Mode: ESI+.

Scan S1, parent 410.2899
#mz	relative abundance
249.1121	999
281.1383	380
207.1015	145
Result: Ion formula probably C23H40NO5+. A better scan would help confirm this. Much of the strong signal is not assigned to this ion. Retention 11.0 min.

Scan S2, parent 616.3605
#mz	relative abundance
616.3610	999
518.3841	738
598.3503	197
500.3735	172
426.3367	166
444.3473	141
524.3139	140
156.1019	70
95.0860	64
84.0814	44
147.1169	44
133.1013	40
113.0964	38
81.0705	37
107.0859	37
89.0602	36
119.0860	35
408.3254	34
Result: Precursor loses H3PO4 to 518.3841. Ranked ion formulas (unconfirmed): C31H55NO9P+ 0.90. Top candidate: [M+H]+ of C31H54NO9P. Under C31H55NO9P+: peaks explained: 524.3139 C28H47NO6P+, 518.3841 C31H52NO5+, 444.3473 C28H46NO3+, 408.3254 C21H47NO4P+, 156.1019 C8H14NO2+, 147.1169 C11H15+, 119.0860 C9H11+, 113.0964 C7H13O+, 107.0859 C8H11+, 95.0860 C7H11+, 84.0814 C5H10N+, 81.0705 C6H9+. Retention 11.0 min.

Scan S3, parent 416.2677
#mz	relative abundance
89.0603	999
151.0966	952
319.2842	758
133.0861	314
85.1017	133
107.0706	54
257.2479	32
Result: Likely 2-[2-(2-dodecoxyethoxy)ethoxy]ethyl hydrogen sulfate, CCCCCCCCCCCCOCCOCCOCCOS(=O)(=O)O or a close isomer (C18H38O7S, [M+NH4]+). Likely class: Organic sulfuric acids and derivatives. Estimated probability 0.70. Retention 11.1 min.
Peaks: m/z 85.1017 C6H13+ | m/z 89.0603 C4H9O2+ | m/z 107.0706 C4H11O3+ | m/z 151.0966 C6H15O4+
Structure candidates for C18H38O7S [M+NH4]+, most likely first: 2-[2-(2-dodecoxyethoxy)ethoxy]ethyl hydrogen sulfate, CCCCCCCCCCCCOCCOCCOCCOS(=O)(=O)O, p=70% | other, p=30%

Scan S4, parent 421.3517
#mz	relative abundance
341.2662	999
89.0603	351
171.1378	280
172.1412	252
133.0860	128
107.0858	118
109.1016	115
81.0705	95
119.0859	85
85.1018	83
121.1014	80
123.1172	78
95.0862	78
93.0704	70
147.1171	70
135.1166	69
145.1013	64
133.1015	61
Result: Ion formula probably C23H49O6+. Retention 11.1 min.

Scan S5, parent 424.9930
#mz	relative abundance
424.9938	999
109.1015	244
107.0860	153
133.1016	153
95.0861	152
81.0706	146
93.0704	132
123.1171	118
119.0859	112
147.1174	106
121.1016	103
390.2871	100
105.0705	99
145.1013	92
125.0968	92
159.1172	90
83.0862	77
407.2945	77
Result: By mass alone: 159.1172 C12H15+, 147.1174 C11H15+, 125.0968 C8H13O+, 123.1171 C9H15+, 119.0859 C9H11+, 109.1015 C8H13+, 107.0860 C8H11+, 105.0705 C8H9+, 95.0861 C7H11+, 93.0704 C7H9+, 83.0862 C6H11+, 81.0706 C6H9+. Ranked ion formulas (unconfirmed): C22H15BrClO2+ 0.35; C17H16BrCl2N4+ 0.11. Retention 11.1 min.

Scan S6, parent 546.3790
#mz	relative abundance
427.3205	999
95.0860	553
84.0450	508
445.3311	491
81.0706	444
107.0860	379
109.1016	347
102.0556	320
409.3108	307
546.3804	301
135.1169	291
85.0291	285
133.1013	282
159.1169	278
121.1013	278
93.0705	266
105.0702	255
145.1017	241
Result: Ion formula C32H52NO6+; adduct and structure open. Estimated probability 0.98. Retention 11.2 min.
Peaks: m/z 81.0706 C6H9+ | m/z 84.0450 C4H6NO+ | m/z 85.0291 C4H5O2+ | m/z 93.0705 C7H9+ | m/z 95.0860 C7H11+ | m/z 102.0556 C4H8NO2+ | m/z 105.0702 C8H9+ | m/z 107.0860 C8H11+ | m/z 109.1016 C8H13+ | m/z 135.1169 C10H15+ | m/z 159.1169 C12H15+ | m/z 409.3108 C28H41O2+ | m/z 546.3804 precursor

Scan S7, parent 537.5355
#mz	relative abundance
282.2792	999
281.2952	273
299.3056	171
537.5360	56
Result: Likely N-[2-(hexadecanoylamino)ethyl]hexadecanamide, CCCCCCCCCCCCCCCC(=O)NCCNC(=O)CCCCCCCCCCCCCCC or a close isomer (C34H68N2O2, [M+H]+). Likely class: Fatty Acyls. Estimated probability 0.73. Retention 11.2 min.
Peaks: m/z 281.2952 C18H37N2+ | m/z 282.2792 C18H36NO+ | m/z 299.3056 C18H39N2O+ | m/z 537.5360 precursor
Structure candidates for C34H68N2O2 [M+H]+, most likely first: N-[2-(hexadecanoylamino)ethyl]hexadecanamide, CCCCCCCCCCCCCCCC(=O)NCCNC(=O)CCCCCCCCCCCCCCC, p=73% | 2-hexyl-N-[2-(2-hexyldecanoylamino)ethyl]decanamide, CCCCCCCCC(CCCCCC)C(=O)NCCNC(=O)C(CCCCCC)CCCCCCCC, p=4% | other, p=23%

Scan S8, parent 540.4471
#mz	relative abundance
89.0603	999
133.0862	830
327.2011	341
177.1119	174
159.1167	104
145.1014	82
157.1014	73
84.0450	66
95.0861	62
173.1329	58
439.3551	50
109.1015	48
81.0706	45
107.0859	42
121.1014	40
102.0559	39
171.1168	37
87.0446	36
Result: Tentatively CCCCCCCCCCCCCCOCCOCCOCCOCCOCCOCCOCCO or a related isomer (C28H58O8, [M+NH4]+). Likely class: Organooxygen compounds. Estimated probability 0.57. Retention 11.2 min.
Peaks: m/z 81.0706 C6H9+ | m/z 95.0861 C7H11+ | m/z 107.0859 C8H11+ | m/z 109.1015 C8H13+ | m/z 157.1014 C12H13+ | m/z 159.1167 C12H15+ | m/z 173.1329 C13H17+
Structure candidates for C28H58O8 [M+NH4]+, most likely first: CCCCCCCCCCCCCCOCCOCCOCCOCCOCCOCCOCCO, p=57% | other, p=43%

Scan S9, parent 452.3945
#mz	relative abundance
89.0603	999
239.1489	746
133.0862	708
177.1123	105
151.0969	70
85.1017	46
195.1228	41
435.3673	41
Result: Likely CCCCCCCCCCCCCCOCCOCCOCCOCCOCCO or a close isomer (C24H50O6, [M+NH4]+). Likely class: Organooxygen compounds. Estimated probability 0.74. Retention 11.2 min.
Peaks: m/z 85.1017 C6H13+ | m/z 151.0969 C6H15O4+ | m/z 195.1228 C8H19O5+ | m/z 239.1489 C10H23O6+
Structure candidates for C24H50O6 [M+NH4]+, most likely first: CCCCCCCCCCCCCCOCCOCCOCCOCCOCCO, p=74% | other, p=26%

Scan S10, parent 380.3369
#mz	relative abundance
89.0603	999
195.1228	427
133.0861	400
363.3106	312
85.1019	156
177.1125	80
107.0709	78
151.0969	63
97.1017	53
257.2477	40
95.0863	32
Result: Likely 3,6,9,12-Tetraoxatetracosan-1-ol, CCCCCCCCCCCCOCCOCCOCCOCCO or a close isomer (C20H42O5, [M+NH4]+). Likely class: Organooxygen compounds. Estimated probability 0.83. Retention 11.3 min.
Peaks: m/z 85.1019 C6H13+ | m/z 97.1017 C7H13+ | m/z 107.0709 C4H11O3+ | m/z 151.0969 C6H15O4+ | m/z 195.1228 C8H19O5+ | m/z 363.3106 C20H43O5+
Structure candidates for C20H42O5 [M+NH4]+, most likely first: 3,6,9,12-Tetraoxatetracosan-1-ol, CCCCCCCCCCCCOCCOCCOCCOCCO, p=83% | 2-[2-[2-[2-(3-methylundecoxy)ethoxy]ethoxy]ethoxy]ethanol, CCCCCCCCC(C)CCOCCOCCOCCOCCO, p=6% | other, p=11%

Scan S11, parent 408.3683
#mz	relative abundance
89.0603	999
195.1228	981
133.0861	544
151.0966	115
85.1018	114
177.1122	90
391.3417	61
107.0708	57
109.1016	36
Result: Tentatively 2-[2-[2-(2-tetradecoxyethoxy)ethoxy]ethoxy]ethanol, CCCCCCCCCCCCCCOCCOCCOCCOCCO or a related isomer (C22H46O5, [M+NH4]+). Likely class: Organooxygen compounds. Estimated probability 0.63. Retention 11.3 min.
Peaks: m/z 85.1018 C6H13+ | m/z 107.0708 C4H11O3+ | m/z 151.0966 C6H15O4+ | m/z 195.1228 C8H19O5+
Structure candidates for C22H46O5 [M+NH4]+, most likely first: 2-[2-[2-(2-tetradecoxyethoxy)ethoxy]ethoxy]ethanol, CCCCCCCCCCCCCCOCCOCCOCCOCCO, p=63% | other, p=37%

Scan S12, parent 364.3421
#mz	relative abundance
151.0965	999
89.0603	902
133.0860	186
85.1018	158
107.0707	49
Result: Tentatively 2-[2-(2-tetradecoxyethoxy)ethoxy]ethanol, CCCCCCCCCCCCCCOCCOCCOCCO or a related isomer (C20H42O4, [M+NH4]+). Likely class: Organooxygen compounds. Estimated probability 0.61. Retention 11.3 min.
Peaks: m/z 85.1018 C6H13+ | m/z 107.0707 C4H11O3+ | m/z 151.0965 C6H15O4+
Structure candidates for C20H42O4 [M+NH4]+, most likely first: 2-[2-(2-tetradecoxyethoxy)ethoxy]ethanol, CCCCCCCCCCCCCCOCCOCCOCCO, p=61% | other, p=39%

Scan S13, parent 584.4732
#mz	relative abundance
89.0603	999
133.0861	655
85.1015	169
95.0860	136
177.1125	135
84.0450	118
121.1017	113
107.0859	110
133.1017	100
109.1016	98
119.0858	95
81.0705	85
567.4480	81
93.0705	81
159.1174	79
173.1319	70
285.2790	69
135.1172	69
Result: Tentatively CCCCCCCCCCCCCCOCCOCCOCCOCCOCCOCCOCCOCCO or a related isomer (C30H62O9, [M+NH4]+). Likely class: Organooxygen compounds. A better scan would help confirm this. Estimated probability 0.53. Retention 11.3 min.
Peaks: m/z 81.0705 C6H9+ | m/z 85.1015 C6H13+ | m/z 89.0603 C4H9O2+ | m/z 93.0705 C7H9+ | m/z 95.0860 C7H11+ | m/z 107.0859 C8H11+ | m/z 109.1016 C8H13+ | m/z 119.0858 C9H11+ | m/z 135.1172 C10H15+ | m/z 159.1174 C12H15+ | m/z 177.1125 C8H17O4+ | m/z 285.2790 C18H37O2+ | m/z 567.4480 C30H63O9+
Structure candidates for C30H62O9 [M+NH4]+, most likely first: CCCCCCCCCCCCCCOCCOCCOCCOCCOCCOCCOCCOCCO, p=53% | CCCCCCCCCCCCOCC(C)OCC(C)OCCOCCOCCOCCOCCOCCO, p=5% | other, p=42%

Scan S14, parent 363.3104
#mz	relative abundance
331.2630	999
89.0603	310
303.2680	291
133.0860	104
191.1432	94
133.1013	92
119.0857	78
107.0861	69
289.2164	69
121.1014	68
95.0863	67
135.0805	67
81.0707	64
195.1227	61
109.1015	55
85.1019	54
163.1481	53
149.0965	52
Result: Ion formula C20H43O5+; adduct and structure open. Much of the strong signal is not assigned to this ion. Retention 11.3 min.

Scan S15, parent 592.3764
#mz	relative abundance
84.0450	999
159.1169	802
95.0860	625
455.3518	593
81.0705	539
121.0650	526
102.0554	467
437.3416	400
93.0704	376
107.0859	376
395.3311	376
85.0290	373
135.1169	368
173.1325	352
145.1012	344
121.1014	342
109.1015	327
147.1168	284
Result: Ranked ion formulas (unconfirmed): C33H55NO6P+ 0.55. Under C33H55NO6P+: fragment formulas: 395.3311 C28H43O+, 173.1325 C13H17+, 159.1169 C12H15+, 147.1168 C11H15+, 135.1169 C10H15+, 121.0650 C8H9O+, 109.1015 C8H13+, 107.0859 C8H11+, 102.0554 C4H8NO2+, 95.0860 C7H11+, 93.0704 C7H9+, 85.0290 C4H5O2+, 84.0450 C4H6NO+, 81.0705 C6H9+. Retention 11.3 min.

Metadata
Source given for the study: environmental samples
Acquired on: Q Exactive
Preparation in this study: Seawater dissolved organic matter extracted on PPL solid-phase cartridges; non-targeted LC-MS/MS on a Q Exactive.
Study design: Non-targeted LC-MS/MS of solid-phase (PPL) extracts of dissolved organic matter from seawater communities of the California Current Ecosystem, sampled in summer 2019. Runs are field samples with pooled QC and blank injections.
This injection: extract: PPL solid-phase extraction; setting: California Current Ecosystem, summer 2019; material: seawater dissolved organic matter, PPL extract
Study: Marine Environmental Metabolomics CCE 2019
